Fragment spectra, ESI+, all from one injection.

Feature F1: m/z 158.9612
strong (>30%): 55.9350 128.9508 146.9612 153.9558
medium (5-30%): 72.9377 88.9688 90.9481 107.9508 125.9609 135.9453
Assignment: Reads as inorganic or metal-containing ion. Confidence 0.80. Observed at 9.5 min.

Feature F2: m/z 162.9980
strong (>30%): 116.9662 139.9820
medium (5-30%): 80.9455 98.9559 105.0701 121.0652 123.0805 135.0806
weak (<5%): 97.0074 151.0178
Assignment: Reads as inorganic or metal-containing ion. Confidence 0.80. Observed at 9.5 min.

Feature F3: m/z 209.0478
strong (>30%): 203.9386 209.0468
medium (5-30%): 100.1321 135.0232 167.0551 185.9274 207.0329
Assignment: Reads as inorganic or metal-containing ion. This scan alone may not settle the call. Confidence 0.78. Observed at 9.5 min.

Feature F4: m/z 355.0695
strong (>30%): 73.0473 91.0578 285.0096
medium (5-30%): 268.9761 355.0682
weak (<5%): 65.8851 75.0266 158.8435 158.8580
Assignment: Reads as siloxane background ion. Confidence 0.95. Observed at 9.5 min.

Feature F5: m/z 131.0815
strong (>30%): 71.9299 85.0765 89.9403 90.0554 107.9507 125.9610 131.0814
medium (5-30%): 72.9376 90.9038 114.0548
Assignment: Mass differences fit NH3 to 114.0548, CH2O2 to 85.0765. Tentative composition C5H11N2O2+. Some main peaks are unassigned, so the spectrum may be mixed. Observed at 9.5 min.

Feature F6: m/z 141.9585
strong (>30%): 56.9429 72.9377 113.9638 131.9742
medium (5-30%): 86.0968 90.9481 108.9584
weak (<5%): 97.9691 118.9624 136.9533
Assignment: Reads as inorganic or metal-containing ion. Confidence 0.80. Observed at 9.5 min.

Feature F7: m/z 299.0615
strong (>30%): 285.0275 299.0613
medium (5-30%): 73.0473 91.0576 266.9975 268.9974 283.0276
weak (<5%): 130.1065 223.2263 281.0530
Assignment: Reads as metal adduct ion. Confidence 0.52. Observed at 9.6 min.

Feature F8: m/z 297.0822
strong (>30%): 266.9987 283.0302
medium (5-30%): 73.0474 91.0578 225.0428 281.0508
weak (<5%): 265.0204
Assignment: Likely iron adduct ion: FeC10H25O4S+. Confidence 0.68. Observed at 9.6 min.

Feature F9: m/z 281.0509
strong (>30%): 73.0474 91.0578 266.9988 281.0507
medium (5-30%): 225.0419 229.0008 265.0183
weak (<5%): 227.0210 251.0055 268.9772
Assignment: Reads as siloxane background ion. Confidence 0.95. Observed at 9.6 min.

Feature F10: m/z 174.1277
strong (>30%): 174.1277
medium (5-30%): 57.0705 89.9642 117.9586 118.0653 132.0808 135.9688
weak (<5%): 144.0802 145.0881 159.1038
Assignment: Mass differences fit C3H6 to 132.0808, C4H8 to 118.0653. Tentatively 2,2,4-Trimethyl-1,2-dihydroquinoline, CC1=CC(C)(C)Nc2ccccc21 (C12H15N, [M+H]+). Confidence 0.62. Observed at 9.6 min.
Structure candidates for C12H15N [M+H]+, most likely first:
  2,2,4-Trimethyl-1,2-dihydroquinoline, CC1=CC(C)(C)Nc2ccccc21, p=62%
  3-tert-butyl-1H-indole, CC(C)(C)c1c[nH]c2ccccc12, p=6%
  2-tert-butyl-3H-indole, CC(C)(C)C1=Nc2ccccc2C1, p=4%
  none of these, p=28%

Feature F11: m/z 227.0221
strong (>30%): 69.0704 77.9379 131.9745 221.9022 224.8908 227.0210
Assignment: Reads as inorganic or metal-containing ion. Confidence 0.65. Observed at 9.6 min.

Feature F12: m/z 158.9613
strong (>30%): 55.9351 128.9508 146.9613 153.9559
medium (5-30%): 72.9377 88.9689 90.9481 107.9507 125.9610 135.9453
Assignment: Reads as inorganic or metal-containing ion. Confidence 0.80. Observed at 9.6 min.

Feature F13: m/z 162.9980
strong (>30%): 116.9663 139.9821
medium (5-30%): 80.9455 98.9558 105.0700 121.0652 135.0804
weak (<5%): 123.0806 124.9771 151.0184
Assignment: Reads as inorganic or metal-containing ion. Confidence 0.80. Observed at 9.6 min.

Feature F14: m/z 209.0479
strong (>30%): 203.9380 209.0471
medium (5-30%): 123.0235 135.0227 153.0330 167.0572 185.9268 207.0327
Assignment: Reads as inorganic or metal-containing ion. This scan alone may not settle the call. Confidence 0.78. Observed at 9.6 min.

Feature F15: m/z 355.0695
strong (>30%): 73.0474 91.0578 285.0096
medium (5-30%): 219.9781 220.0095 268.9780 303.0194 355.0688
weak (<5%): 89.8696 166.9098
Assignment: Reads as siloxane background ion. Confidence 0.95. Observed at 9.6 min.

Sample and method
Acquired on: Q Exactive HF
Run type: pooled QC
Study: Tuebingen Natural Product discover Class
